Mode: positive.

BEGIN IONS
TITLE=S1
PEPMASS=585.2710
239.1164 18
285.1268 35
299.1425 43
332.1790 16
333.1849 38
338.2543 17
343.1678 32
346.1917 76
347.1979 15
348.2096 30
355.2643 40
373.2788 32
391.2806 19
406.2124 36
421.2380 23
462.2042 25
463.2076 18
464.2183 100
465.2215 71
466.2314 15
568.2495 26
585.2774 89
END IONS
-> Assigned ions: 465.2215 C30H29N2O3+, 464.2183 C26H30N3O5+, 346.1917 C22H24N3O+. Tentative composition C33H37N4O6+. Likely class: Tetrapyrroles and derivatives. Confidence 0.73. Retention 5.2 min.

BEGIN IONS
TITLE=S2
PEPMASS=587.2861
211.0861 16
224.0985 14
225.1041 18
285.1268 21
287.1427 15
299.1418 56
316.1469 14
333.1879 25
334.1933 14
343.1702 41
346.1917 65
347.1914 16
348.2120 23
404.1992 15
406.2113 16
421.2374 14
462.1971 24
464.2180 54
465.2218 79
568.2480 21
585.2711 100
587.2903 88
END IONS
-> Fragments: 465.2218 C30H29N2O3+, 464.2180 C26H30N3O5+, 346.1917 C22H24N3O+, 343.1702 C24H23O2+, 333.1879 C23H25O2+, 299.1418 C17H19N2O3+. Tentative composition C33H39N4O6+. Likely class: Tetrapyrroles and derivatives. Confidence 0.58. Retention 5.3 min.
Chance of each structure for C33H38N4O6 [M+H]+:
- C=CC1=C(C)C(Cc2[nH]c(C=c3[nH]c(=CC4=NC(=O)C(C)C4=CC)c(C)c3CCC(=O)O)c(CCC(=O)O)c2C)NC1=O 7%
- CC=C1C(=Cc2[nH]c(C=c3[nH]c(=CC4=NC(=O)C(CC)=C4C)c(C)c3CCC(=O)O)c(CCC(=O)O)c2C)N=C(O)C1C 6%
- other 87%

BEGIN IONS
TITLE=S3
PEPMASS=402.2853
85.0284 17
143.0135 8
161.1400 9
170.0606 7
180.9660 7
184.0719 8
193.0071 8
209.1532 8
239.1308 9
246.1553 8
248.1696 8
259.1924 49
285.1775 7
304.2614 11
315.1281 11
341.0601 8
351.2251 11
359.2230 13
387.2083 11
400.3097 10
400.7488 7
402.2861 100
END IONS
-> Small ions: 161.1400 C6H17N4O+, 85.0284 C4H5O2+. Candidate ion formulas, none certain: C21H40NO6+ (score 0.13, explains 35%). Retention 5.3 min.

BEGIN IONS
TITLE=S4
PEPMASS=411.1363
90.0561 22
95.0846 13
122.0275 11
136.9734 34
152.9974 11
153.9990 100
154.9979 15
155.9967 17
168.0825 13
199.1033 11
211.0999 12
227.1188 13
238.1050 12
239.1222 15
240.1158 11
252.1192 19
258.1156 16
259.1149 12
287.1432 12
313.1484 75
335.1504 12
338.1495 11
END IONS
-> Small ions: 168.0825 C12H10N+, 90.0561 C3H8NO2+. Retention 5.3 min.

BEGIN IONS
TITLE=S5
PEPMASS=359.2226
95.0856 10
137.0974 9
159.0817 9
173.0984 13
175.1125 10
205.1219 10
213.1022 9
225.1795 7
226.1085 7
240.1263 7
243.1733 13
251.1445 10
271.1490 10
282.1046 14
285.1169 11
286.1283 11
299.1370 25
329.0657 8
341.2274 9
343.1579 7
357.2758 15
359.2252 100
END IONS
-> Fragments: 271.1490 C21H19+, 205.1219 C13H17O2+, 95.0856 C7H11+. Tentative composition C22H31O4+. Retention 5.3 min.

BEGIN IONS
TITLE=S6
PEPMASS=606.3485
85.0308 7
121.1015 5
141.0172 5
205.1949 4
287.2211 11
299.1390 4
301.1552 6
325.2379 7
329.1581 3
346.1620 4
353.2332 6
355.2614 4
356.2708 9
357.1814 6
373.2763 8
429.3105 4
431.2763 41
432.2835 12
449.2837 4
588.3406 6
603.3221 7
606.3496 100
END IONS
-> Losses from the precursor: H2O to 588.3406. Small ions: 121.1015 C9H13+. Retention 5.4 min.

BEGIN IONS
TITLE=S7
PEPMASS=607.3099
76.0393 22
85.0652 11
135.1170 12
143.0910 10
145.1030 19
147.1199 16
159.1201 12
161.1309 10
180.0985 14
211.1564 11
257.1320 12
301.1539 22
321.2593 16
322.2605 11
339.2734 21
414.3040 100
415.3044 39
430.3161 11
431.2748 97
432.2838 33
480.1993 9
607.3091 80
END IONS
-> Small ions: 135.1170 C10H15+, 76.0393 C2H6NO2+. Retention 5.4 min.

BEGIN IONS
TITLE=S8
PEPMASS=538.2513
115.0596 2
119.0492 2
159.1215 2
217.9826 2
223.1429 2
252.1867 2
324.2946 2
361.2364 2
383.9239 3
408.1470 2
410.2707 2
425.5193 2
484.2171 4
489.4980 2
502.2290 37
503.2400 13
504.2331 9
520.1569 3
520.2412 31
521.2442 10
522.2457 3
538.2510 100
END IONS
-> Losses from the precursor: H2O to 520.2412, 2 H2O to 502.2290. Candidate ion formulas, none certain: C27H35F3N3O5+ (score 0.11, explains 68%). Retention 5.6 min.

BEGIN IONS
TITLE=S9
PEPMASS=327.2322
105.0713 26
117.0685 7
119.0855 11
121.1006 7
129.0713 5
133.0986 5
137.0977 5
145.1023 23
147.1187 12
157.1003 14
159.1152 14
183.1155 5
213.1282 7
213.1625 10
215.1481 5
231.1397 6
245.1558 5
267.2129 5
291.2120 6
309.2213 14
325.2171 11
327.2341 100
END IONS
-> Losses from the precursor: H2O to 309.2213, 2 H2O to 291.2120, C2H4O2 to 267.2129. Main product ions: 309.2213 C22H29O+, 145.1023 C11H13+, 105.0713 C8H9+. Composition C22H31O2+; not identified further. Retention 5.7 min.

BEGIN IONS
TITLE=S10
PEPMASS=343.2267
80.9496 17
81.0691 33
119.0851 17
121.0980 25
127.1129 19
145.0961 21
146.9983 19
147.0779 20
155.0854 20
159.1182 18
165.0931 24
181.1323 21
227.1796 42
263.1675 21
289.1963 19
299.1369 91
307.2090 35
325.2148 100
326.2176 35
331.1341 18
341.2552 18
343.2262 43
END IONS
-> Losses from the precursor: 3 H2O to 289.1963. Assigned ions: 289.1963 C22H25+, 227.1796 C17H23+, 159.1182 C12H15+, 155.0854 C12H11+, 127.1129 C8H15O+, 119.0851 C9H11+. Composition C22H31O3+; not identified further. Some main peaks are unassigned, so the spectrum may be mixed. Retention 5.7 min.

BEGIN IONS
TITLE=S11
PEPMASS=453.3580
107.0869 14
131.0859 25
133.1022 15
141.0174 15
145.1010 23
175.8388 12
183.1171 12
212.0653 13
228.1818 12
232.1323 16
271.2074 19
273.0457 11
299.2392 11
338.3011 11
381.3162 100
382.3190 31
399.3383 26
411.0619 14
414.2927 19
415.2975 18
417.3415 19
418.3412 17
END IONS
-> Peaks explained: 381.3162 C27H41O+, 145.1010 C11H13+, 133.1022 C10H13+, 131.0859 C10H11+. Tentative composition C27H49O5+. Retention 5.8 min.

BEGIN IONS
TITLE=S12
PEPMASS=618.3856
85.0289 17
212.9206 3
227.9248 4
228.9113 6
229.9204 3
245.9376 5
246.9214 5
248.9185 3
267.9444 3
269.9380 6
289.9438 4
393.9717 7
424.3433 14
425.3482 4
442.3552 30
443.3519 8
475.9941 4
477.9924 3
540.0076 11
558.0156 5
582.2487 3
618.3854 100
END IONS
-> Losses from the precursor: C6H8O6 to 442.3552. Assigned ions: 443.3519 C29H47O3+, 442.3552 C25H48NO5+, 424.3433 C25H46NO4+, 85.0289 C4H5O2+. Tentative composition C31H56NO11+. Retention 5.8 min.

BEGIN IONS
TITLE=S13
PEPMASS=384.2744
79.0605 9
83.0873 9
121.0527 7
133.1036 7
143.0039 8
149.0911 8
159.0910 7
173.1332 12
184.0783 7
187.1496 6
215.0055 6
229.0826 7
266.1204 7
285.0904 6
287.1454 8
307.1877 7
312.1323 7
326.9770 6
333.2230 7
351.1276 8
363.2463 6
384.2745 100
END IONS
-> Main product ions: 187.1496 C14H19+, 173.1332 C13H17+. Tentative composition C21H38NO5+. Retention 5.9 min.

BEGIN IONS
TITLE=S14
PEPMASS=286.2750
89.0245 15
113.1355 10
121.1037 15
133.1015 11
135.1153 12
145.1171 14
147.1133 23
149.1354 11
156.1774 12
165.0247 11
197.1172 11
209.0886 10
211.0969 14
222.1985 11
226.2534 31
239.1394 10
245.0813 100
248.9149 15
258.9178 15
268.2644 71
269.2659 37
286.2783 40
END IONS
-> Losses from the precursor: H2O to 268.2644, C2H4O2 to 226.2534. Main product ions: 268.2644 C17H34NO+, 226.2534 C15H32N+, 133.1015 C10H13+. C17H36NO2+; most likely C17H35NO2 as [M+H]+. No structure assigned. Some main peaks are unassigned, so the spectrum may be mixed. Retention 6.0 min.

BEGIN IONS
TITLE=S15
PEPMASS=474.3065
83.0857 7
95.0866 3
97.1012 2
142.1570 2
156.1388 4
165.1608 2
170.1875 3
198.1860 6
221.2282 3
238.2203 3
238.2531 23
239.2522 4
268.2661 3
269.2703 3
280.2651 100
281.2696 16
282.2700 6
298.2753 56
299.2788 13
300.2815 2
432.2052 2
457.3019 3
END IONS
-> Losses from the precursor: C6H8O6 to 298.2753. Assigned ions: 298.2753 C18H36NO2+, 280.2651 C18H34NO+, 238.2531 C16H32N+, 83.0857 C6H11+. Tentative composition C24H44NO8+. Confidence 0.67. Retention 6.1 min.

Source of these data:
Organism or sample type: Homo sapiens
Instrument: maXis 4G
Preparation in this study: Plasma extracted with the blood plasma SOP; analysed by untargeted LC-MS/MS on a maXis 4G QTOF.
Clinical group: healthy
Material: blood plasma
Project: Nobel twin study blood plasma
